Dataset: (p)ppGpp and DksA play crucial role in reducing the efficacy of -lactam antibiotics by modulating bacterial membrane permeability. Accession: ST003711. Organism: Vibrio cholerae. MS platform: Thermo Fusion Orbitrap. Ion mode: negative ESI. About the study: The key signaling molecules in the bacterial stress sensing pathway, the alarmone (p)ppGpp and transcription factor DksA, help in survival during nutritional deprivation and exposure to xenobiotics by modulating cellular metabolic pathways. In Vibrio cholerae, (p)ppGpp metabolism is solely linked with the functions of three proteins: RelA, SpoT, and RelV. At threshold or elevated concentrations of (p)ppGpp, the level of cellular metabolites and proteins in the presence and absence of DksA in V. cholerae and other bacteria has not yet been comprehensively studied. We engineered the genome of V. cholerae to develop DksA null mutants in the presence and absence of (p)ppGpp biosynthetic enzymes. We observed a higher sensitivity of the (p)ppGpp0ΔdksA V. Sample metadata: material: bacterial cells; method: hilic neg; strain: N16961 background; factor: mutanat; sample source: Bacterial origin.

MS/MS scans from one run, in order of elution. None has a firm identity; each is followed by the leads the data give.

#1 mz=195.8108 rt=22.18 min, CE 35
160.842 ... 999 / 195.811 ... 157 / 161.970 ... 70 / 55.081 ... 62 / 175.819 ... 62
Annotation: Likely inorganic or metal-containing ion. (p = 0.65)

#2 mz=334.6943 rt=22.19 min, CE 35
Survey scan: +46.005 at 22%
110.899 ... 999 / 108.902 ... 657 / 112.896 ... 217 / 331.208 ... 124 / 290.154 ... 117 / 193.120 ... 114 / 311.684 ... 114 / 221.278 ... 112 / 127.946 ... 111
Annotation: Likely inorganic or metal-containing ion. (p = 0.80)

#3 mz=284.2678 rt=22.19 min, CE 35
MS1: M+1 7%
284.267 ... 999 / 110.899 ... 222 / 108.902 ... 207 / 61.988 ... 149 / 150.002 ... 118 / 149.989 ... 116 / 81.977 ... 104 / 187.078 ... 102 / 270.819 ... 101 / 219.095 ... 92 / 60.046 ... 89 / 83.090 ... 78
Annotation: Best ion formula, uncertain: C18H35O2-. The selected precursor is its M+1 isotope peak.

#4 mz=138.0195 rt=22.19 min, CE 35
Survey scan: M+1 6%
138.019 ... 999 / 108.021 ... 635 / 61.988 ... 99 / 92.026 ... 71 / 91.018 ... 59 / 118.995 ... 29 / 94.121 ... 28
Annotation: The ion is C6H4NO3-.

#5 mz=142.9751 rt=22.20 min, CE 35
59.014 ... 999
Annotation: Best ion formula, uncertain: C2H4ClO5-. This ion alone may not settle the call. (p = 0.88) The spectrum may be mixed.

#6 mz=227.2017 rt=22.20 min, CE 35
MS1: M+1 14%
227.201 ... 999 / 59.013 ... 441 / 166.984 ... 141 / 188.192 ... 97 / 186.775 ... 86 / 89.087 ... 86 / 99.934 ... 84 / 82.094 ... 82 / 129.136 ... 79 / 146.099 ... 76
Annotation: The ion is C14H27O2-.

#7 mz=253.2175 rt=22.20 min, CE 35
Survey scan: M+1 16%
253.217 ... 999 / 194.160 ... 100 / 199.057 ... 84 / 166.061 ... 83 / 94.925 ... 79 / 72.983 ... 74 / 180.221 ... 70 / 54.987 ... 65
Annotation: Best ion formula, uncertain: C16H29O2-.

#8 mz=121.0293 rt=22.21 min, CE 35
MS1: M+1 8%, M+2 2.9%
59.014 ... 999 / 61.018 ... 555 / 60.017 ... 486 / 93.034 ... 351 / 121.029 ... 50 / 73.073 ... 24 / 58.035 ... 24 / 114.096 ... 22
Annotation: C7H5O2-; most likely C7H6O2 as [M-H]-. No structure assigned.

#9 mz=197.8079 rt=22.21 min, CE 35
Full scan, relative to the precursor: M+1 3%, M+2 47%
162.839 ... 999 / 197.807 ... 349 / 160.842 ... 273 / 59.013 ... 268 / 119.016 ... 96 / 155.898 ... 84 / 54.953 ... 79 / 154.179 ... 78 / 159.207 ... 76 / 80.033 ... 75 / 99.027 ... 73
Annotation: Likely inorganic or metal-containing ion. (p = 0.80)

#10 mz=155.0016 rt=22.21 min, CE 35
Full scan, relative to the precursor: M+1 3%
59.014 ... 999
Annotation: Best ion formula, uncertain: C3H7O5S-. The call may need more than this one scan. (p = 0.84).
Peak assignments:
m/z 59.014 C2H3O2- loss of CH4O3S
Candidates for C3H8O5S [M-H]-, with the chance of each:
LLQ, O=S(=O)(O)CC(O)CO (0.45)
2,2-dihydroxypropane-1-sulfonic acid, CC(O)(O)CS(=O)(=O)O (0.03)
none of these (0.52)

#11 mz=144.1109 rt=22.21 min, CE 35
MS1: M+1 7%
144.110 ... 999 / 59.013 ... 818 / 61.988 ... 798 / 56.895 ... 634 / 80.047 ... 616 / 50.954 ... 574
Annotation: The ion is C8H15O2-. The selected precursor is its M+1 isotope peak.

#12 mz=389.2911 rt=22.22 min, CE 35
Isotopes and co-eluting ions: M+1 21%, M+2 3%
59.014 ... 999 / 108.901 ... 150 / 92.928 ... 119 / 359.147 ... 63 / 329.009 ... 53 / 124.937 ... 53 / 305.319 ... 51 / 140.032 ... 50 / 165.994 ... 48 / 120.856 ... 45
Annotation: The ion is C21H41O6-. A better scan would help confirm this. (p = 0.94).
Peak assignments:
m/z 59.014 C2H3O2-

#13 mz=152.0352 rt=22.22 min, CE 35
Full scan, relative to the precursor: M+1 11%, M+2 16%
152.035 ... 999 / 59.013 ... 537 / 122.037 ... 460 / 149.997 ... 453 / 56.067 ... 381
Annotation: C7H6NO3-; most likely C7H7NO3 as [M-H]-. No structure assigned.

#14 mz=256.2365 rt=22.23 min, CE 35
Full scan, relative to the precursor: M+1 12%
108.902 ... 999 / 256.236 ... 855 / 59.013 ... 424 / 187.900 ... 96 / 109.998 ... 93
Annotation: The ion is C16H31O2-. The selected precursor is its M+1 isotope peak.

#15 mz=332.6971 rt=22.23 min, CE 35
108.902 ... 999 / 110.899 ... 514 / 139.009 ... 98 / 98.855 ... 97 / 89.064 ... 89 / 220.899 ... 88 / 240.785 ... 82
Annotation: Likely inorganic or metal-containing ion. A better scan would help confirm this. (p = 0.78)

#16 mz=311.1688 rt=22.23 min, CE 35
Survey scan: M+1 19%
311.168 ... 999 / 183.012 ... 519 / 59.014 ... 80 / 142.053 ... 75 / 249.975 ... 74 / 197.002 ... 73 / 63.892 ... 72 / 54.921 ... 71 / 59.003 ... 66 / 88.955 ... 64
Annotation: C17H27O3S-; most likely C17H28O3S as [M-H]-. No structure assigned. Class: Benzene and substituted derivatives. A better scan would help confirm this. (p = 0.93).
Peak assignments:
m/z 311.168 C17H27O3S- precursor
m/z 183.012 C8H7O3S-
m/z 59.014 C2H3O2-
Candidates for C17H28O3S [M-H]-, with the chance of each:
4-undecan-3-ylbenzenesulfonic acid, CCCCCCCCC(CC)c1ccc(S(=O)(=O)O)cc1 (0.12)
4-undecan-6-ylbenzenesulfonic acid, CCCCCC(CCCCC)c1ccc(S(=O)(=O)O)cc1 (0.10)
C11-LAS, CCCCCCC(CCCC)c1ccc(S(=O)(=O)O)cc1 (0.06)
4-undecan-2-ylbenzenesulfonic acid, CCCCCCCCCC(C)c1ccc(S(=O)(=O)O)cc1 (0.06)
none of these (0.66)

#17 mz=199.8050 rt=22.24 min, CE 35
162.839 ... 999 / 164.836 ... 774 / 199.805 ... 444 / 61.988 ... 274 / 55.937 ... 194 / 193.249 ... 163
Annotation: Likely inorganic or metal-containing ion. A better scan would help confirm this. (p = 0.78)

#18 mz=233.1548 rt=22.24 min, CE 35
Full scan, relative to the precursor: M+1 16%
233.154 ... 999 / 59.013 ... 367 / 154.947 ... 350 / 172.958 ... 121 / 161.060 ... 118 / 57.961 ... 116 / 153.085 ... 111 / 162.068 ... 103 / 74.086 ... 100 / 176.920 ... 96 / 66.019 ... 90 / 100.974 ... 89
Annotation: Best ion formula, uncertain: C15H21O2-.

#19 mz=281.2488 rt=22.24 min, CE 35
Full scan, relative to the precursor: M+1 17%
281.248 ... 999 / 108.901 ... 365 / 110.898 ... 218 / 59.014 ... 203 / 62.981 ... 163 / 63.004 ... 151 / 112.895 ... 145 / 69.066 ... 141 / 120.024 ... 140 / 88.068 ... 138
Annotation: Best ion formula, uncertain: C18H33O2-. A better scan would help confirm this. Much of the strong signal is not assigned to this ion.
